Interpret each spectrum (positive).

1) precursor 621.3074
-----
peak 159.0316 I=1
peak 215.0999 I=4
peak 223.0332 I=2
peak 241.1835 I=8
peak 243.2120 I=2
peak 271.2167 I=14
peak 279.0923 I=6
peak 335.1440 I=19
peak 351.1910 I=1
peak 377.0996 I=2
peak 433.1804 I=15
peak 453.1329 I=5
peak 509.2006 I=43
peak 564.3843 I=2
peak 565.2817 I=100 (C30H47O6P2+ loss of C3H4O)
peak 565.9521 I=4
-----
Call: Likely formula C33H50O7P2 ([M+H]+, ion C33H51O7P2+). Likely class: Benzene and substituted derivatives. A better scan would help confirm this. Estimated probability 0.89. It comes off at 30.4 min.
Candidates for C33H50O7P2 [M+H]+, with the chance of each: 0.29 CC(C)(C)c1ccc(OP2OCC3(CO2)COP(=O)(Oc2ccc(C(C)(C)C)cc2C(C)(C)C)OC3)c(C(C)(C)C)c1; 0.03 CC(C)(C)c1ccc(OP2(=O)OCC3(CO2)COP(=O)(c2ccc(C(C)(C)C)cc2C(C)(C)C)OC3)c(C(C)(C)C)c1 (in silico); 0.68 other

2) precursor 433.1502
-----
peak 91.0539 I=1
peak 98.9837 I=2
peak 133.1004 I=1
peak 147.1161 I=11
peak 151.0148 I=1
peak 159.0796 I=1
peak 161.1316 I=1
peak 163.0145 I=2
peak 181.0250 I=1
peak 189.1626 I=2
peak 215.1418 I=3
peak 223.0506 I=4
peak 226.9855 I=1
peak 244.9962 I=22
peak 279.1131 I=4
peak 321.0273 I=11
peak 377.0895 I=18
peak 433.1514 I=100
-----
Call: Precursor loses C4H8 to 377.0895. Low-mass fragments fit 161.1316 C12H17+, 147.1161 C11H15+. Ranked ion formulas (unconfirmed): C19H31O7P2+ (100% of fragment height). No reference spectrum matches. It comes off at 30.7 min.

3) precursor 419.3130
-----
peak 91.1209 I=3
peak 109.1000 I=4 (C8H13+)
peak 121.0993 I=5
peak 126.1429 I=3
peak 149.0224 I=100 (C8H5O3+)
peak 167.0329 I=6 (C8H7O4+)
peak 204.9681 I=3
peak 219.8580 I=3
peak 223.2729 I=3
peak 360.8367 I=16
peak 374.7100 I=3
peak 402.9233 I=4
-----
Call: Likely formula C26H42O4 ([M+H]+, ion C26H43O4+). Likely class: Benzene and substituted derivatives. Estimated probability 0.78. It comes off at 31.2 min.
Candidates for C26H42O4 [M+H]+, with the chance of each: 0.14 Diisononyl phthalate, CC(C)CCCCCCOC(=O)c1ccccc1C(=O)OCCCCCCC(C)C; 0.08 CCCCC(C)COC(=O)c1ccccc1C(=O)OCCC(C)CC(C)CCCC; 0.07 Dinonyl phthalate, CCCCCCCCCOC(=O)c1ccccc1C(=O)OCCCCCCCCC; 0.07 Octyl decyl phthalate, CCCCCCCCCCOC(=O)c1ccccc1C(=O)OCCCCCCCC; 0.03 bis(2-ethylheptyl) benzene-1,2-dicarboxylate, CCCCCC(CC)COC(=O)c1ccccc1C(=O)OCC(CC)CCCCC; 0.61 other

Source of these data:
Organism or sample type: Mus musculus
MS platform: LTQ Orbitrap Velos
Method: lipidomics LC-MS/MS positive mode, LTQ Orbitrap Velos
Material: lung
Time: 1 days
Project: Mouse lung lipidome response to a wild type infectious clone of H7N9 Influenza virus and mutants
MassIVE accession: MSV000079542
